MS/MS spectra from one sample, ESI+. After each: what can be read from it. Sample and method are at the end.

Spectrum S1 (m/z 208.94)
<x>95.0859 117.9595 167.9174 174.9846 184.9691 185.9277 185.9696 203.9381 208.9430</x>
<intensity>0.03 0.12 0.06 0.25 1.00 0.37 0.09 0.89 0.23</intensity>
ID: Reads as inorganic or metal-containing ion. Eluted at 3.5 min.

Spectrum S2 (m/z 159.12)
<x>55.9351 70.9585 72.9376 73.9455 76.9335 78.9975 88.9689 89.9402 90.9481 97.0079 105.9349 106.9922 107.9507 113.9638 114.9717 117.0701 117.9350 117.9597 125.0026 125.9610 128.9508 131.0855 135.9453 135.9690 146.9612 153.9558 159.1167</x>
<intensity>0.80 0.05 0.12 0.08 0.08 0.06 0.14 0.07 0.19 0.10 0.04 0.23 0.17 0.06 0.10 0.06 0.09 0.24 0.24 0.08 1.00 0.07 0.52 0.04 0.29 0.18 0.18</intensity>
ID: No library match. No formula scored well. Eluted at 3.6 min.

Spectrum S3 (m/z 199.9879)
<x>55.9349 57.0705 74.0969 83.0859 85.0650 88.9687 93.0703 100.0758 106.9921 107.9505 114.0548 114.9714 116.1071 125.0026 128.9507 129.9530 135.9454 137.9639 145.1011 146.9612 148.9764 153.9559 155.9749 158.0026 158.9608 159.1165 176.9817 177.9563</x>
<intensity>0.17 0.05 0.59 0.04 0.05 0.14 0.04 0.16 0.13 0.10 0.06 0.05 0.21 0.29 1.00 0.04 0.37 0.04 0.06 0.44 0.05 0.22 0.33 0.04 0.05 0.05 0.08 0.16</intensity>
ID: Probably not a sample metabolite as such: iron adduct ion, FeC5H8N2O3+. Eluted at 3.5 min.

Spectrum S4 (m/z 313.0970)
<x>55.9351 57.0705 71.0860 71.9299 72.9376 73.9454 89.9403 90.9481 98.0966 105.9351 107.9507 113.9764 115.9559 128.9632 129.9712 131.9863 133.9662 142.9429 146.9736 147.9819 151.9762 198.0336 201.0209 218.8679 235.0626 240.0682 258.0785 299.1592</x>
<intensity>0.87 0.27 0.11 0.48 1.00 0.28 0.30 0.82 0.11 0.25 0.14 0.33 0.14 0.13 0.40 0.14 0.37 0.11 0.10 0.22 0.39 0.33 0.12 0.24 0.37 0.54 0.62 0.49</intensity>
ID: Probably not a sample metabolite as such: iron adduct ion, FeC13H23NO4+. Eluted at 3.8 min.

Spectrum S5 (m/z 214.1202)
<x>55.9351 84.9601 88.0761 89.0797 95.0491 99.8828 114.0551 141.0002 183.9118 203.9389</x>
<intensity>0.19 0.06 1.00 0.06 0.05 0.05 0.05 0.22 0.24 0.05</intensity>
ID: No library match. No formula scored well. Small ions: 114.0551 C5H8NO2+, 88.0761 C4H10NO+. Eluted at 3.7 min.

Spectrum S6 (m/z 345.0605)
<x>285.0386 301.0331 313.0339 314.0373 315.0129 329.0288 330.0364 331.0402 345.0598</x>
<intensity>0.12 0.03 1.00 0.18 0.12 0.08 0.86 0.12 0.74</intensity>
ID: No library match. No formula scored well. Eluted at 3.6 min.

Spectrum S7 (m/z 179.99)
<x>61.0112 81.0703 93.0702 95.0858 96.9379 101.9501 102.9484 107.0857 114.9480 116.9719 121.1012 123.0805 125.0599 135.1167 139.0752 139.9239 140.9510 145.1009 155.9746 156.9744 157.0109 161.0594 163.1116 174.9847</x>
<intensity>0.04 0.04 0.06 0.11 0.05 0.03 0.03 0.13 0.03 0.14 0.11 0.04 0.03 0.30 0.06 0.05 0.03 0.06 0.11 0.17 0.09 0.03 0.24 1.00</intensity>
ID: Reads as inorganic or metal-containing ion. Eluted at 3.7 min.

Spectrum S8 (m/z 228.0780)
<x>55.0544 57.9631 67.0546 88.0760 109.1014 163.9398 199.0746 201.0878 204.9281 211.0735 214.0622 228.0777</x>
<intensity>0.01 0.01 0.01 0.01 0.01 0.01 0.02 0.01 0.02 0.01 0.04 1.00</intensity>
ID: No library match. No formula scored well. Small ions: 109.1014 C8H13+, 88.0760 C4H10NO+, 67.0546 C5H7+, 55.0544 C4H7+. Eluted at 3.5 min.

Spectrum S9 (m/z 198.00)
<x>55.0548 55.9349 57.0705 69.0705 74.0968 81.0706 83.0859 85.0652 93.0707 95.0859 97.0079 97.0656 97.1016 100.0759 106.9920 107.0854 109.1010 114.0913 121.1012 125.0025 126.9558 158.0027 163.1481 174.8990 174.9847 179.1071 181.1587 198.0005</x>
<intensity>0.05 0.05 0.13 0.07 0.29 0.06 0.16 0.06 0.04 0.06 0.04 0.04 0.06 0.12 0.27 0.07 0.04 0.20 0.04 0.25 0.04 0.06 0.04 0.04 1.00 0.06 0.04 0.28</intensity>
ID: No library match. No formula scored well. Eluted at 3.4 min.

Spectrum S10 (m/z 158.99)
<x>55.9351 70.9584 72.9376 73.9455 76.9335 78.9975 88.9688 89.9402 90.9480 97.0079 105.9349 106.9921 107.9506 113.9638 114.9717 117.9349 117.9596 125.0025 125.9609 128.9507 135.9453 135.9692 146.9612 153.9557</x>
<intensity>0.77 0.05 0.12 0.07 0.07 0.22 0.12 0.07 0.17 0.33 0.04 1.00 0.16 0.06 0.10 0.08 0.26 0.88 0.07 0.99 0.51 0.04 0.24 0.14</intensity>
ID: Reads as inorganic or metal-containing ion. Eluted at 3.7 min.

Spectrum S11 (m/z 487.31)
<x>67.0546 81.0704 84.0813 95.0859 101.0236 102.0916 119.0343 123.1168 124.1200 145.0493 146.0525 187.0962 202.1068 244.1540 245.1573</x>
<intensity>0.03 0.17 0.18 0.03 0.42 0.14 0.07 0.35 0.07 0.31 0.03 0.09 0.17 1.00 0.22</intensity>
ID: Best ion formula, uncertain: C25H44NO8+. The selected precursor is its M+1 isotope peak. Eluted at 3.5 min.

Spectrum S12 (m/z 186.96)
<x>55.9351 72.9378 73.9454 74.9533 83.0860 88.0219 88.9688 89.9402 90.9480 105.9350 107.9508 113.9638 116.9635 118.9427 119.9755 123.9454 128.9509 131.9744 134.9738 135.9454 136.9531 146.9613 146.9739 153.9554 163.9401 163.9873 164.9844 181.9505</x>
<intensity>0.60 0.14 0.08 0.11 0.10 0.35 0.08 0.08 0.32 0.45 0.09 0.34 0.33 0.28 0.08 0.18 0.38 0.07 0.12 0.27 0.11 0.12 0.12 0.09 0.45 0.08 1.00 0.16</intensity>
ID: Reads as inorganic or metal-containing ion. Eluted at 3.8 min.

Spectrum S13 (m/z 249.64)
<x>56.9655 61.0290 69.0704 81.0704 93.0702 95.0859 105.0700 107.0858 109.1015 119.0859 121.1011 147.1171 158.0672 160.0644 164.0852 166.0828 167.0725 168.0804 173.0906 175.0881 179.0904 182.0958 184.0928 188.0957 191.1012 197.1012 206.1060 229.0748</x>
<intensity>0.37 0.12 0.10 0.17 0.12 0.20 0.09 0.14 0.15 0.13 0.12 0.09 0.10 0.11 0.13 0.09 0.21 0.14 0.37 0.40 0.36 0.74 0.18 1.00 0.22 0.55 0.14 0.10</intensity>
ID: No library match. No formula scored well. Eluted at 3.8 min.

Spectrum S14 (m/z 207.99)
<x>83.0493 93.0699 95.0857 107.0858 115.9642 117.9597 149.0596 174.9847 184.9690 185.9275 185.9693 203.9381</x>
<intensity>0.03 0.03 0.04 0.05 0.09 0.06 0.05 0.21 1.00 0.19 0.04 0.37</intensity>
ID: Reads as inorganic or metal-containing ion. Eluted at 3.4 min.

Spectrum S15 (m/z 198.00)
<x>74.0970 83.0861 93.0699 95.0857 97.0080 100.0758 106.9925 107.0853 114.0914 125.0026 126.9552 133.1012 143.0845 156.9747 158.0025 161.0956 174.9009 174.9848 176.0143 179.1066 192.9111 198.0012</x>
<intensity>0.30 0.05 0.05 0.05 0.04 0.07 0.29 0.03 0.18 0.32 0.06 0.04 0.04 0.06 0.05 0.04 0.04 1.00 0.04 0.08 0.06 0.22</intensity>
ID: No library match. No formula scored well. Eluted at 3.8 min.

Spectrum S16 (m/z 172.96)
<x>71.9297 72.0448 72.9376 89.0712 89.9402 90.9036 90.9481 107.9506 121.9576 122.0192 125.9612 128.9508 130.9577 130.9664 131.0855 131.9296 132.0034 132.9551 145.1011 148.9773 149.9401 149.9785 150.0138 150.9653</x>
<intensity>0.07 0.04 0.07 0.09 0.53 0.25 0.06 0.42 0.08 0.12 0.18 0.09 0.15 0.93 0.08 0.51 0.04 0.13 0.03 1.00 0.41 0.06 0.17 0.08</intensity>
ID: Reads as inorganic or metal-containing ion. Eluted at 3.6 min.

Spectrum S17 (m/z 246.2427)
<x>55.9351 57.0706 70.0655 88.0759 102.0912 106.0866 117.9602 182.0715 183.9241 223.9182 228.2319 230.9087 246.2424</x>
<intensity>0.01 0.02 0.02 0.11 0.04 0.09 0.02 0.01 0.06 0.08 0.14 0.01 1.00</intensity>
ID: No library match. No formula scored well. Small ions: 106.0866 C4H12NO2+, 102.0912 C5H12NO+, 88.0759 C4H10NO+. Eluted at 3.5 min.

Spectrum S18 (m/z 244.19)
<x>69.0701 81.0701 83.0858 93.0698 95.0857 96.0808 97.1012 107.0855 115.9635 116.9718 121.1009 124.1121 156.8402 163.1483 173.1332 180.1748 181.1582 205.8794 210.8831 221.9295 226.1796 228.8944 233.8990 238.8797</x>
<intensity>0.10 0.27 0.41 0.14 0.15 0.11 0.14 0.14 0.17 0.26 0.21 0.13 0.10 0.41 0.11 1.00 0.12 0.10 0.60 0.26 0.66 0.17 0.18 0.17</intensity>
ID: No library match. No formula scored well. Small ions: 124.1121 C8H14N+, 97.1012 C7H13+, 96.0808 C6H10N+, 95.0857 C7H11+, 83.0858 C6H11+, 81.0701 C6H9+, 69.0701 C5H9+. Eluted at 3.4 min.

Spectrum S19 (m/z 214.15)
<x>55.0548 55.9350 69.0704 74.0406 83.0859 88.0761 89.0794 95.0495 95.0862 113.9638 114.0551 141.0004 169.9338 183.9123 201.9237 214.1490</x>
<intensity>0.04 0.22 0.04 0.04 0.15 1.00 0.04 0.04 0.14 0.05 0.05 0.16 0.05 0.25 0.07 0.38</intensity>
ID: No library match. No formula scored well. Eluted at 3.4 min.

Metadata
Species: Euphorbiaceae
Instrument: Q-Exactive Plus
Preparation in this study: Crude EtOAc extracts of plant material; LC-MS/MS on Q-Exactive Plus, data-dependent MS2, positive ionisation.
Run details: setting: New Caledonia; method: Q-Exactive Plus, ddMS2, positive mode; material: plant crude extract; extract: ethyl acetate
Dataset: New Caledonian Euphorbiaceae part2
Repository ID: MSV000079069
